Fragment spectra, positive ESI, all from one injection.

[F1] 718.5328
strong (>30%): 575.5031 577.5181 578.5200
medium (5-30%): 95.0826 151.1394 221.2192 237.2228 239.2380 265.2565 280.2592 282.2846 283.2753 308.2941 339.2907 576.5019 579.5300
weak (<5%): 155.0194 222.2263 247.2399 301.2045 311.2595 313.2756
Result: Likely formula C39H76NO8P ([M+H]+, ion C39H77NO8P+). This scan alone may not settle the call. Confidence 0.86. Eluted at 386 s.
Peak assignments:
237.2228 C16H29O+
239.2380 C16H31O+
308.2941 C20H38NO+
311.2595 C19H35O3+
313.2756 C19H37O3+
339.2907 C21H39O3+
575.5031 C37H67O4+
576.5019 C36H66NO4+
577.5181 C37H69O4+

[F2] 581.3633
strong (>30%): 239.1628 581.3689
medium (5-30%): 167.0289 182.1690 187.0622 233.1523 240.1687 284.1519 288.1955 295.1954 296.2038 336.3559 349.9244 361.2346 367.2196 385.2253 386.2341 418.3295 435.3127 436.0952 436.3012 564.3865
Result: Likely formula C30H54O9 ([M+Na]+, ion C30H54NaO9+). This scan alone may not settle the call. Confidence 0.88. Eluted at 367 s.
Peak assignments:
187.0622 C8H11O5+
361.2346 C20H34NaO4+
385.2253 C20H33O7+
581.3689 C30H54NaO9+ precursor
Chance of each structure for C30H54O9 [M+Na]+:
CCCCCCCC=CC(CC(=O)O)OC(=O)CC(CCCCCCCCC)OC1OC(C)C(O)C(O)C1O (in silico) 0.11
CCCCCCC=CCCCC(CC(=O)OC(CCCCCCC)CC(=O)O)OC1OC(C)C(O)C(O)C1O 0.04
other 0.85

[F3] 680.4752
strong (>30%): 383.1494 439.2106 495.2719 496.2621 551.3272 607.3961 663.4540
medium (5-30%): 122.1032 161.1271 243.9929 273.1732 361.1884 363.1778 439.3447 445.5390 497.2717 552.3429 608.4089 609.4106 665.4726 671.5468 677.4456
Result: Best ion formula, uncertain: C42H67NO4P+. This scan alone may not settle the call. Eluted at 435 s.

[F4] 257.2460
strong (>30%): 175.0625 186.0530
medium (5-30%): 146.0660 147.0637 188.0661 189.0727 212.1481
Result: Best ion formula, uncertain: C16H33O2+. This scan alone may not settle the call. Some main peaks are unassigned, so the spectrum may be mixed. Eluted at 390 s.

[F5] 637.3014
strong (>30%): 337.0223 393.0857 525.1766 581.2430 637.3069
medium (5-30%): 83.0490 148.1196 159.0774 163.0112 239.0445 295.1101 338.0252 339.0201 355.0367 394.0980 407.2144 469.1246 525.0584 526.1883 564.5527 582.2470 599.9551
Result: Best ion formula, uncertain: C33H51O8P2+. Confidence 0.58. Eluted at 374 s.
Peak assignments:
83.0490 C5H7O+
393.0857 C15H23O8P2+
525.1766 C25H35O8P2+
581.2430 C29H43O8P2+ loss of C4H8
637.3069 C33H51O8P2+ precursor
Chance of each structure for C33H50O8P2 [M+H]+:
CC(C)(C)c1ccc(OP2(=O)OCC3(CO2)COP(=O)(Oc2ccc(C(C)(C)C)cc2C(C)(C)C)OC3)c(C(C)(C)C)c1 0.47
other 0.53

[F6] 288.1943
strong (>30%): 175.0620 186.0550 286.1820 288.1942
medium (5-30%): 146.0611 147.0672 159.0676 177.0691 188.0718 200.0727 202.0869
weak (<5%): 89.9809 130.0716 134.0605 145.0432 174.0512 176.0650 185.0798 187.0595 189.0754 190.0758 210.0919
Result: Best ion formula, uncertain: C18H26NO2+. Eluted at 359 s.

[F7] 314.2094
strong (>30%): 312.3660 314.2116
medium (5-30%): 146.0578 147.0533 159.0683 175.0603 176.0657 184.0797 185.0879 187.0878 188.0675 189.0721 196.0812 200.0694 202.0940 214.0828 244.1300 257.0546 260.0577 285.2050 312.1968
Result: Best ion formula, uncertain: C20H28NO2+. This scan alone may not settle the call. Eluted at 420 s.

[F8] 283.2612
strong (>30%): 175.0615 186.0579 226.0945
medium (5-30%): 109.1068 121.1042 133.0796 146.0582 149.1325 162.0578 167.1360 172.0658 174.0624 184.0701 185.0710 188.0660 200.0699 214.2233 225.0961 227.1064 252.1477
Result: Best ion formula, uncertain: C18H35O2+. This scan alone may not settle the call. Some main peaks are unassigned, so the spectrum may be mixed. Eluted at 393 s.

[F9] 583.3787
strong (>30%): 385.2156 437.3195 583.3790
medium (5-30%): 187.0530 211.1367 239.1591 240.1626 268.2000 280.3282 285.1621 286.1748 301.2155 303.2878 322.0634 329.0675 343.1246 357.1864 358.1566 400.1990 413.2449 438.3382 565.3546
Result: Likely formula C30H56O9 ([M+Na]+, ion C30H56NaO9+). This scan alone may not settle the call. Confidence 0.83. Eluted at 382 s.
Peak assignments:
239.1591 C12H24NaO3+
303.2878 C18H39O3+
357.1864 C16H30NaO7+
385.2156 C18H34NaO7+
437.3195 C24H46NaO5+
583.3790 C30H56NaO9+ precursor
Chance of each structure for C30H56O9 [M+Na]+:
CCCCCCCCCC(CC(=O)O)OC(=O)CC(CCCCCCCCC)OC1OC(C)C(O)C(O)C1O 0.40
other 0.60

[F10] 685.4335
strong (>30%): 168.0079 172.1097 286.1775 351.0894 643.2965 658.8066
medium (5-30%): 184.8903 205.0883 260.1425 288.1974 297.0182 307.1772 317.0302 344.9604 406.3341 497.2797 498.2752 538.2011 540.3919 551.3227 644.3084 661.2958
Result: Composition C42H63NaO4P+; not identified further. This ion alone may not settle the call. Eluted at 421 s.

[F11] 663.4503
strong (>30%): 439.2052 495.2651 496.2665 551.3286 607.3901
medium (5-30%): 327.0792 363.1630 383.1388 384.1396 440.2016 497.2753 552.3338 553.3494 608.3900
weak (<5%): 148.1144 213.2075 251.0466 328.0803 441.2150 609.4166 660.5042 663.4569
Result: [M+H]+ of C42H63O4P, probably Tris(2,4-di-tert-butylphenyl)phosphate, CC(C)(C)c1ccc(OP(=O)(Oc2ccc(C(C)(C)C)cc2C(C)(C)C)Oc2ccc(C(C)(C)C)cc2C(C)(C)C)c(C(C)(C)C)c1. Likely class: Organic phosphoric acids and derivatives. Confidence 0.83. Eluted at 430 s.
Peak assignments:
383.1388 C22H24O4P+
439.2052 C26H32O4P+
441.2150 C26H34O4P+
495.2651 C30H40O4P+
551.3286 C34H48O4P+
553.3494 C34H50O4P+
607.3901 C38H56O4P+ loss of C4H8
663.4569 C42H64O4P+ precursor
Chance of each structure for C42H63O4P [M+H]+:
Tris(2,4-di-tert-butylphenyl)phosphate, CC(C)(C)c1ccc(OP(=O)(Oc2ccc(C(C)(C)C)cc2C(C)(C)C)Oc2ccc(C(C)(C)C)cc2C(C)(C)C)c(C(C)(C)C)c1 0.83
other 0.17

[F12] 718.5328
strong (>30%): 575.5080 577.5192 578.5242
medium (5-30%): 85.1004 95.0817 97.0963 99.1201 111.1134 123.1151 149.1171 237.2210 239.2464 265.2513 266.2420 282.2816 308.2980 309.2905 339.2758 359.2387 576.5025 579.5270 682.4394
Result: Likely formula C39H76NO8P ([M+H]+, ion C39H77NO8P+). Likely class: Glycerophospholipids. Confidence 0.94. Eluted at 363 s.
Peak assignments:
85.1004 C6H13+
123.1151 C9H15+
149.1171 C7H17O3+
237.2210 C16H29O+
265.2513 C18H33O+
282.2816 C18H36NO+
308.2980 C20H38NO+
575.5080 C37H67O4+
577.5192 C37H69O4+
578.5242 C33H73NO4P+

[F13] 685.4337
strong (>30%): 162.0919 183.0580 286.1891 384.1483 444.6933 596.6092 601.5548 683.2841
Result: Composition C42H63NaO4P+; not identified further. This ion alone may not settle the call. Eluted at 442 s.

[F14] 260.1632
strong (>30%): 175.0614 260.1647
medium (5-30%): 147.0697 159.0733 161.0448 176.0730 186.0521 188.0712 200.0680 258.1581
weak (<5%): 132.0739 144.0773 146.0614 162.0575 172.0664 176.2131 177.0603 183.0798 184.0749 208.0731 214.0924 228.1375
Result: [M+H]+ of C16H21NO2; a weak lead is 2-heptyl-3-hydroxy-4(1H)-Quinolone, CCCCCCCc1nc2ccccc2c(O)c1O or something close to it. Confidence 0.58. Eluted at 413 s.
Peak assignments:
146.0614 C9H8NO+
183.0798 C13H11O+ loss of C3H11NO
188.0712 C11H10NO2+ loss of C5H12
228.1375 C15H18NO+ loss of CH4O
Chance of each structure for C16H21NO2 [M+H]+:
2-heptyl-3-hydroxy-4(1H)-Quinolone, CCCCCCCc1nc2ccccc2c(O)c1O 0.43
other 0.57

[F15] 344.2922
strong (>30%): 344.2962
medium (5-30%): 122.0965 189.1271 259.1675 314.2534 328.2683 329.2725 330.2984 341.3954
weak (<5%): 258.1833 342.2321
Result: Best ion formula, uncertain: C23H38NO+. This scan alone may not settle the call. Eluted at 442 s.

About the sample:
Organism or sample type: Pseudomonas aeruginosa
Mass spectrometer: microTOF LC
Study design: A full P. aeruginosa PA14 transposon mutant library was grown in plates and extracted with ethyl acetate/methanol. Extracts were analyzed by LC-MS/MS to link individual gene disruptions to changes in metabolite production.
Extract: ethyl acetate/methanol
Genotype: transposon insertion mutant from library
Strain: PA14
Title: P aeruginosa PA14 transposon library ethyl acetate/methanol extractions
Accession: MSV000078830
